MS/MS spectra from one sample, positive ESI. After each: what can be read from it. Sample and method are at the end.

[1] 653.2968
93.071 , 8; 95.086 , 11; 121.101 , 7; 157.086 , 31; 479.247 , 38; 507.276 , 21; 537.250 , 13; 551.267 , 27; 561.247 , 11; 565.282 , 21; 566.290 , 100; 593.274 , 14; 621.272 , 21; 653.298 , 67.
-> Ion C37H41N4O7+, likely [M+H]+ of C37H40N4O7; structure open. Class: Tetrapyrroles and derivatives. (p = 0.87). tR 696 s.
Fragment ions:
93.071 C7H9+
95.086 C7H11+
121.101 C9H13+
157.086 C8H13O3+
479.247 C30H31N4O2+
537.250 C32H33N4O4+
551.267 C33H35N4O4+
565.282 C34H37N4O4+ (C3H4O3 lost)
621.272 C36H37N4O6+ (CH4O lost)
653.298 C37H41N4O7+ precursor

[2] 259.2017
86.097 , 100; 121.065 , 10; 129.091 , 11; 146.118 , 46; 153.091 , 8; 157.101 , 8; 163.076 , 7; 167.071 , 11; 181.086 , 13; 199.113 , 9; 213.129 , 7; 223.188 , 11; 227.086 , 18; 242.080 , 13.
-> Best ion formula, uncertain: C13H27N2O3+. Class: Carboxylic acids and derivatives. (p = 0.59). tR 301 s.
Fragment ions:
86.097 C5H12N+
121.065 C8H9O+
129.091 C7H13O2+
146.118 C7H16NO2+
Ranked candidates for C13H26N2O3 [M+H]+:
13% Leu-leu-ome, COC(=O)C(CC(C)C)NC(=O)C(N)CC(C)C
87% something else

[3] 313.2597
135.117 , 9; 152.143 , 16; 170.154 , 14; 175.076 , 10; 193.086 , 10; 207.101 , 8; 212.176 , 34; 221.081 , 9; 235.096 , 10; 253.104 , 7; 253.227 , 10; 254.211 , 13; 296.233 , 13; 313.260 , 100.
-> Ion C16H33N4O2+, likely [M+H]+ of C16H32N4O2; structure open. This scan alone may not settle the call. (p = 0.89). tR 374 s.
Fragment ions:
135.117 C10H15+
152.143 C10H18N+
170.154 C10H20NO+
212.176 C11H22N3O+
313.260 C16H33N4O2+ precursor

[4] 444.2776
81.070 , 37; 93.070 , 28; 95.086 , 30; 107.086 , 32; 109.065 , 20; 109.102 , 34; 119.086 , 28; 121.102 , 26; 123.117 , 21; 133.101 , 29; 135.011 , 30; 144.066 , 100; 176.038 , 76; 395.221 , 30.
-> Tentative formulas, best first: C23H42NO5S+, score 0.82. Assuming C23H42NO5S+: fragments: 176.038 C6H10NO3S+, 144.066 C6H10NO3+, 135.011 C4H7O3S+, 133.101 C10H13+, 123.117 C9H15+, 121.102 C9H13+, 119.086 C9H11+, 109.102 C8H13+, 109.065 C7H9O+, 107.086 C8H11+, 95.086 C7H11+, 93.070 C7H9+, 81.070 C6H9+. tR 645 s.

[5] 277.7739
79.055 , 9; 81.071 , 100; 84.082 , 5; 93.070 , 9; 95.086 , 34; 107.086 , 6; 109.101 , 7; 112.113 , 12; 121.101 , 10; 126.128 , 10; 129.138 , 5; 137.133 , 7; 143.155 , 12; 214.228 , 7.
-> Unknown. tR 789 s.

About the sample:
Source given for the study: environmental samples
MS platform: Q Exactive
Study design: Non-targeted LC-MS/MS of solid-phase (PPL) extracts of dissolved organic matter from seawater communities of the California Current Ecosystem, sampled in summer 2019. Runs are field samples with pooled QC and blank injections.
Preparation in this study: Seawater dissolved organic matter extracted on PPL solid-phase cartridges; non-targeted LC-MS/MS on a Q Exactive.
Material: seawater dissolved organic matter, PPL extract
Extract: PPL solid-phase extraction
Setting: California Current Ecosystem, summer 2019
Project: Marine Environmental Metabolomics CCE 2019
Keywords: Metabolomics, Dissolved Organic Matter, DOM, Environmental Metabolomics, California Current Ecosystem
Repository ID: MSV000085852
